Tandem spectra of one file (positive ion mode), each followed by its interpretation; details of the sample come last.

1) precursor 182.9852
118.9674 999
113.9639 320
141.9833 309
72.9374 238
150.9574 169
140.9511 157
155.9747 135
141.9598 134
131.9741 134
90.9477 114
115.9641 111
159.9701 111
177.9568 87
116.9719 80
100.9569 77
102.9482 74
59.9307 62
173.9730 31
Likely inorganic or metal-containing ion. Elutes at 4.6 min.

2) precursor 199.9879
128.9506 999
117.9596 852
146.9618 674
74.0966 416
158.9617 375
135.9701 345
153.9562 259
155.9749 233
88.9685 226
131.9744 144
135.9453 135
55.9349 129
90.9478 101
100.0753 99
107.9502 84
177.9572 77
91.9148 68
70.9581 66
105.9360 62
Likely inorganic or metal-containing ion. Elutes at 4.5 min.

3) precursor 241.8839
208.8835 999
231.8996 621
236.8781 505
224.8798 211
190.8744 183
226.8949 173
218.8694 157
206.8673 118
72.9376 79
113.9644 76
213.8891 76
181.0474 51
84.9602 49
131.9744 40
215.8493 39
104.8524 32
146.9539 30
Likely inorganic or metal-containing ion. Elutes at 4.5 min.

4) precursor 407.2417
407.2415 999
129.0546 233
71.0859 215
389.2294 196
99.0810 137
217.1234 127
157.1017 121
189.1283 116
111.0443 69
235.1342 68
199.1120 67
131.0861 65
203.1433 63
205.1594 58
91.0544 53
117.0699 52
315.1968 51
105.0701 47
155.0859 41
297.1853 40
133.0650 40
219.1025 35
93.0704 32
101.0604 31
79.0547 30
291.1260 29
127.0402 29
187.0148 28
Tentative composition C21H36NaO6+. A better scan would help confirm this. Elutes at 4.6 min.
Peak assignments: 71.0859 = C5H11+; 79.0547 = C6H7+; 91.0544 = C7H7+; 93.0704 = C7H9+; 99.0810 = C6H11O+; 101.0604 = C5H9O2+; 105.0701 = C8H9+; 111.0443 = C6H7O2+; 117.0699 = C9H9+; 129.0546 = C6H9O3+; 131.0861 = C10H11+; 133.0650 = C9H9O+; 155.0859 = C12H11+; 157.1017 = C12H13+; 189.1283 = C13H17O+; 199.1120 = C14H15O+; 203.1433 = C14H19O+; 205.1594 = C14H21O+; 219.1025 = C13H15O3+; 297.1853 = C20H25O2+; 315.1968 = C20H27O3+; 389.2294 = C21H34NaO5+; 407.2415 = precursor

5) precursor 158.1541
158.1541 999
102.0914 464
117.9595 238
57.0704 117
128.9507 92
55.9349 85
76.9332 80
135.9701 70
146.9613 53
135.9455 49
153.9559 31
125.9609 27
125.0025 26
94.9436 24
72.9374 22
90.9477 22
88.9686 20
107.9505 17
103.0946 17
C9H20NO+; most likely C9H19NO as [M+H]+. No structure assigned. Elutes at 4.6 min.

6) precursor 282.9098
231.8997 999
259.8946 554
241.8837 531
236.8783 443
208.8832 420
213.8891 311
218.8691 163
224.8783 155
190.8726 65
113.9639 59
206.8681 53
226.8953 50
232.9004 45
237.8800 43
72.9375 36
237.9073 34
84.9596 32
Likely inorganic or metal-containing ion. Elutes at 4.6 min.

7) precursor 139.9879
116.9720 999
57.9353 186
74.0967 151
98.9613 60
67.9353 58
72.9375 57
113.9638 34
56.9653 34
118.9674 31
Likely inorganic or metal-containing ion. Elutes at 4.7 min.

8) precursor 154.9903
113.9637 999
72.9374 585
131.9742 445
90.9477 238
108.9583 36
Likely inorganic or metal-containing ion. Elutes at 4.5 min.

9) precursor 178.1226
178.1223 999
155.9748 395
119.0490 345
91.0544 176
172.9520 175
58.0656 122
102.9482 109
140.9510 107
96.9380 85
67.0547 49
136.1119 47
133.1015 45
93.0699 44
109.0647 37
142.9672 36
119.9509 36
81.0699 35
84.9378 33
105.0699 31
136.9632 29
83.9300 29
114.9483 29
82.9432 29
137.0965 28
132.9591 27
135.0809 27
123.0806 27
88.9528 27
Composition C11H16NO+; not identified further. Possibly formed in the source. Elutes at 4.7 min.

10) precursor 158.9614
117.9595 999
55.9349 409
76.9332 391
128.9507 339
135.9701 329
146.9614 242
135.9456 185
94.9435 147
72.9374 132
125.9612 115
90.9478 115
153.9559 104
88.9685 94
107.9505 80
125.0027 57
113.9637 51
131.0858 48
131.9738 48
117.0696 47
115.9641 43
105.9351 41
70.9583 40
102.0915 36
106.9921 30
Likely inorganic or metal-containing ion. Elutes at 4.6 min.

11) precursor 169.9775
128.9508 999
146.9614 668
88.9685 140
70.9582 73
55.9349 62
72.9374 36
Likely inorganic or metal-containing ion. Elutes at 4.5 min.

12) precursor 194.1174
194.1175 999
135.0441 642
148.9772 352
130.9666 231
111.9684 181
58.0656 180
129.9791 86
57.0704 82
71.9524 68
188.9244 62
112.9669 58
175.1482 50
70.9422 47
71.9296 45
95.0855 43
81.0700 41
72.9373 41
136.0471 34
[M]+ of C11H16NO2; best candidate, uncertain: (4-carboxyphenyl)methyl-trimethylazanium, C[N+](C)(C)Cc1ccc(C(=O)O)cc1. Elutes at 4.7 min.

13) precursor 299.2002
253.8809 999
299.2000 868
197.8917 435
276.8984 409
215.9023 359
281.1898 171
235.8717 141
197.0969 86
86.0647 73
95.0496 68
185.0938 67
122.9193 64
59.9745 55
Composition C20H27O2+; not identified further. A better scan would help confirm this. Some main peaks are unassigned, so the spectrum may be mixed. Elutes at 4.5 min.

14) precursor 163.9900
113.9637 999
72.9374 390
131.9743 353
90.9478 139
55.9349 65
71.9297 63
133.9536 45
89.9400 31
Likely inorganic or metal-containing ion. Elutes at 4.6 min.

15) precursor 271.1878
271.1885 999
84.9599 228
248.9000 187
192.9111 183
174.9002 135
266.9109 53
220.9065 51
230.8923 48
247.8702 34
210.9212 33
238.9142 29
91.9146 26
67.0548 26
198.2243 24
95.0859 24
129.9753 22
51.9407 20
Likely inorganic or metal-containing ion. Elutes at 4.7 min.

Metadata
Species: Mus musculus
Instrument: Q Exactive
This injection: method: C18 reverse phase, positive ESI, Q Exactive; material: kidney; extract: methanol-water (1:1); sex: female
Title: ABX 3D Mouse Plates 17-21
